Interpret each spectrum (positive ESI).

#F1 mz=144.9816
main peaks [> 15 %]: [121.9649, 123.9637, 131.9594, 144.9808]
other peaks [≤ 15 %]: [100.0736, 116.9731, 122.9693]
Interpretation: Likely inorganic or metal-containing ion. RT 794 s.

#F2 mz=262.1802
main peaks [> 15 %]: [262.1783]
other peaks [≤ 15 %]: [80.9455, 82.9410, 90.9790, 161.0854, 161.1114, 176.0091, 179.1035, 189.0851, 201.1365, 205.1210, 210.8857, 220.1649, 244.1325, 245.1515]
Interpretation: Best ion formula, uncertain: C16H24NO2+. RT 771 s.

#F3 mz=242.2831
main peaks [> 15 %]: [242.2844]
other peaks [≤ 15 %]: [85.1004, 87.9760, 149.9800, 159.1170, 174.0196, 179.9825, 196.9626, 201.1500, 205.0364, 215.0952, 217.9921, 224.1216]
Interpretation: Best ion formula, uncertain: C16H36N+. A better scan would help confirm this. RT 791 s.

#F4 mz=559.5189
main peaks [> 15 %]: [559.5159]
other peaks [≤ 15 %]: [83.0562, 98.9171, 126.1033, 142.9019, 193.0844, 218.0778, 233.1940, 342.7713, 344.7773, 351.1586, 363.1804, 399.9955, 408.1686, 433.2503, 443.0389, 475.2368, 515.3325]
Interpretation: Best ion formula, uncertain: C34H68N2NaO2+. Another ion of the same compound would help confirm this. RT 773 s.

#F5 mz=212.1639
main peaks [> 15 %]: [130.0864 [C6H12NO2+ (loss of C6H10)], 170.1877, 212.1633 [precursor]]
other peaks [≤ 15 %]: [83.1068, 97.1017 [C7H13+], 149.9400, 195.1279]
Interpretation: Likely formula C12H21NO2 ([M+H]+, ion C12H22NO2+). A better scan would help confirm this. RT 771 s.
Candidates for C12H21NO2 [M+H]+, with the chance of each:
cyclohexyl piperidine-2-carboxylate, O=C(OC1CCCCC1)C1CCCCN1: 17%
1-cyclohexylpiperidine-2-carboxylic acid, O=C(O)C1CCCCN1C1CCCCC1: 7%
not listed: 76%

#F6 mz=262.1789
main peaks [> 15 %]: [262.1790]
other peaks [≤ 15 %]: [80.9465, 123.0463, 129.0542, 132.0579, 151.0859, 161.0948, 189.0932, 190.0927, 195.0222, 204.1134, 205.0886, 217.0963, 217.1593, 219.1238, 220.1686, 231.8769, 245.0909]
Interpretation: Best ion formula, uncertain: C16H24NO2+. A better scan would help confirm this. RT 801 s.

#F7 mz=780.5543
main peaks [> 15 %]: [86.0958 [C5H12N+], 146.9797, 184.0723 [C5H15NO4P+], 385.2737 [C25H37O3+], 386.2714, 597.4884, 777.5561, 780.5494 [precursor]]
other peaks [≤ 15 %]: [157.1019, 244.1616, 576.5016, 599.4997 [C39H67O4+], 635.5378, 637.5449, 721.4747 [C41H70O8P+ (loss of C3H9N)], 722.4788, 776.5518, 778.5654]
Interpretation: Best ion formula, uncertain: C44H79NO8P+. Class: Glycerophospholipids. RT 794 s.

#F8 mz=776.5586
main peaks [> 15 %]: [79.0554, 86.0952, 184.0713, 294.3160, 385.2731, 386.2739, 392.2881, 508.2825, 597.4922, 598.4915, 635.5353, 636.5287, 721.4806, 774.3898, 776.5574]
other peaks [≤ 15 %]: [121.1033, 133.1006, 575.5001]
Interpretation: The ion is C45H79NO7P+. RT 793 s.

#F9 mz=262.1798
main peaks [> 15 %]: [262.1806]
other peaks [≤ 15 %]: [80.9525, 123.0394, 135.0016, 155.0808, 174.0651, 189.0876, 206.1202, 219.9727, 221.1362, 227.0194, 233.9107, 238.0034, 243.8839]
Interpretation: Best ion formula, uncertain: C16H24NO2+. A better scan would help confirm this. RT 767 s.

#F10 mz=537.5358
main peaks [> 15 %]: [282.2789 [C18H36NO+], 283.2831, 299.3051 [C18H39N2O+], 537.5343 [precursor]]
other peaks [≤ 15 %]: [254.2452, 281.2953, 282.2267, 300.3112]
Interpretation: Tentatively N-[2-(hexadecanoylamino)ethyl]hexadecanamide, CCCCCCCCCCCCCCCC(=O)NCCNC(=O)CCCCCCCCCCCCCCC or a related isomer (C34H68N2O2, [M+H]+). Class: Fatty Acyls. RT 779 s.
Candidates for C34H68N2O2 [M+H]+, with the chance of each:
N-[2-(hexadecanoylamino)ethyl]hexadecanamide, CCCCCCCCCCCCCCCC(=O)NCCNC(=O)CCCCCCCCCCCCCCC: 68%
not listed: 32%

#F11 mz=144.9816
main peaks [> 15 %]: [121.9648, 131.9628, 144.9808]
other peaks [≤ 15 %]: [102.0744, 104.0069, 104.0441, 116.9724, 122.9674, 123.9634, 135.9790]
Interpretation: Likely inorganic or metal-containing ion. RT 764 s.

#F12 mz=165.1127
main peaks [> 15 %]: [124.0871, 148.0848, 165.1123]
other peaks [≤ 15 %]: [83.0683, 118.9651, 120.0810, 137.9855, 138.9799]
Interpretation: The ion is C8H13N4+. A better scan would help confirm this. RT 783 s.

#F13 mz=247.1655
main peaks [> 15 %]: [124.0862 [C6H10N3+], 247.1617]
other peaks [≤ 15 %]: [80.9473, 107.9672, 117.9567, 125.0937, 165.1119 [C8H13N4+ (loss of C4H6N2)], 181.9793, 199.9906, 206.1380]
Interpretation: Best ion formula, uncertain: C12H19N6+. A better scan would help confirm this. RT 784 s.

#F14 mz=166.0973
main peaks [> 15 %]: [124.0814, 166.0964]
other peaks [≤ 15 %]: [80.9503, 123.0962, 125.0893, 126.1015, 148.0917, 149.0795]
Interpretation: The ion is C8H12N3O+. A better scan would help confirm this. RT 797 s.

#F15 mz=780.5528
main peaks [> 15 %]: [146.9819, 184.0720 [C5H15NO4P+], 597.4879, 721.4769 [C41H70O8P+ (loss of C3H9N)], 780.5535 [precursor]]
other peaks [≤ 15 %]: [86.0978, 185.0821 [C12H11NO+•], 265.2544, 294.3133 [C20H40N+], 385.2725 [C25H37O3+], 575.5063 [C40H65NO+•], 598.4869, 635.5469 [C39H73NO5+•], 722.5082 [C41H73NO7P+ (loss of C3H6O)], 724.4877 [C40H71NO8P+ (loss of C4H8)], 776.5431, 777.5613, 778.5590]
Interpretation: Likely the lipid PC 36:5 (C44H78NO8P, [M+H]+). RT 800 s.

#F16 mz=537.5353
main peaks [> 15 %]: [281.2945 [C18H37N2+], 282.2785 [C18H36NO+], 283.2819, 299.3045 [C18H39N2O+], 537.5357 [precursor]]
other peaks [≤ 15 %]: [254.2423, 283.2456, 300.3065]
Interpretation: Tentatively N-[2-(hexadecanoylamino)ethyl]hexadecanamide, CCCCCCCCCCCCCCCC(=O)NCCNC(=O)CCCCCCCCCCCCCCC or a related isomer (C34H68N2O2, [M+H]+). Class: Fatty Acyls. RT 777 s.
Candidates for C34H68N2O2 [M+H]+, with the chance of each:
N-[2-(hexadecanoylamino)ethyl]hexadecanamide, CCCCCCCCCCCCCCCC(=O)NCCNC(=O)CCCCCCCCCCCCCCC: 68%
not listed: 32%

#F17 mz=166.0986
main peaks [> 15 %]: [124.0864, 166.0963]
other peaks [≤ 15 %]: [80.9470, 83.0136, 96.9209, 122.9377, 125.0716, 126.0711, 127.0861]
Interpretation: By mass alone: 124.0864 C6H10N3+. Formula: undetermined. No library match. RT 789 s.

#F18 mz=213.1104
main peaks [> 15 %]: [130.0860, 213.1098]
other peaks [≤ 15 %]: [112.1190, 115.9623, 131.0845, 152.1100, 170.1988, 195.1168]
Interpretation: Formula: undetermined. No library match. RT 785 s.

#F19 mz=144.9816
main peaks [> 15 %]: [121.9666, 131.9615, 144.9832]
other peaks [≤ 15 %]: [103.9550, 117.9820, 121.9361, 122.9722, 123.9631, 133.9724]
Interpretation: Likely inorganic or metal-containing ion. RT 762 s.

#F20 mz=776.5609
main peaks [> 15 %]: [79.0543 [C6H7+], 86.1006, 131.0861, 146.9829 [C4H4O4P+], 149.1339, 161.0944, 268.9733, 307.2974 [C21H39O+], 385.2757 [C28H35N+•], 386.2855, 392.2901 [C20H43NO4P+], 597.4866 [C39H65O4+], 635.5370 [C43H71O3+], 721.4716, 722.4675, 772.5211, 774.5509, 776.5602 [precursor]]
Interpretation: The ion is C45H79NO7P+. Class: Glycerophospholipids. A better scan would help confirm this. RT 791 s.

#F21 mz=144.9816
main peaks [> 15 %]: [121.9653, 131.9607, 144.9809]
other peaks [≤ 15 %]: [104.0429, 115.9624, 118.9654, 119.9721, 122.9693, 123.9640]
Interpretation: Likely inorganic or metal-containing ion. RT 795 s.

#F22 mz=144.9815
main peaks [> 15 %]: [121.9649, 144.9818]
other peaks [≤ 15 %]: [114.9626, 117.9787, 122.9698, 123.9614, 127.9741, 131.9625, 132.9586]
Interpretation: Likely inorganic or metal-containing ion. RT 763 s.

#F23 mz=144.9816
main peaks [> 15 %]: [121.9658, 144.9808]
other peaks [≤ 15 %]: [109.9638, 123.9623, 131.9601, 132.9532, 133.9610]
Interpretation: Likely inorganic or metal-containing ion. RT 797 s.

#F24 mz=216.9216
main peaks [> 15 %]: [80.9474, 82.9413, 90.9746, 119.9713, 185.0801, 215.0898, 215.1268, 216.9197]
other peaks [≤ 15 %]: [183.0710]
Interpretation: Reads as salt cluster ion (C2H2O4ClNa4+). RT 797 s.

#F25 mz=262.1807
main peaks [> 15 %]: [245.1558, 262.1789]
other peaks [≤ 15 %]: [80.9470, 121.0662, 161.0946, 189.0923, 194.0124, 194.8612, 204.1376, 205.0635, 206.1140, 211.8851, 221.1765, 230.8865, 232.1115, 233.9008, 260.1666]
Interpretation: Best ion formula, uncertain: C16H24NO2+. A better scan would help confirm this. RT 770 s.

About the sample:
Source: Mus musculus
Instrument: maXis
Health: autism spectrum disorder model
Data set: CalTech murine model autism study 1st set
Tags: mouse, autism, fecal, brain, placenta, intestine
